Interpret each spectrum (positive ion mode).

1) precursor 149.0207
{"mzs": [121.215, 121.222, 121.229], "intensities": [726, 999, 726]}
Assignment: Likely inorganic or metal-containing ion. This scan alone may not settle the call. RT 545 s.

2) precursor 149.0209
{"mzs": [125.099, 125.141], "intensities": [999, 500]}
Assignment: Likely inorganic or metal-containing ion. This scan alone may not settle the call. RT 547 s.

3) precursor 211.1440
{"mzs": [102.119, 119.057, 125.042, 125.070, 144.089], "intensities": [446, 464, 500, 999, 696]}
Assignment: Ion formula probably C11H19N2O2+. RT 661 s.

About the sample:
Study organism: Fungi
MS platform: micrOTOF
Study design: Crude extracts of fungal strains isolated from the root endosphere of various plant species across Europe were profiled by UPLC-HR-ESI-MS/MS for chemotaxonomy. Each run is a different strain grown in pure culture, so there is no designed comparison between conditions.
Preparation in this study: Crude extracts of fungal pure cultures analysed by UPLC-HR-ESI-MS/MS on a micrOTOF instrument.
Sample: material: crude extract of pure culture; setting: root endosphere of plants, Europe; method: UPLC-HR-ESI-MS/MS micrOTOF
Data set: Metabolomics-based chemotaxonomy of root endophytic fungi - UPLC-HR-ESI-MS/MS dataset
Tags: Endophytes, Fungi
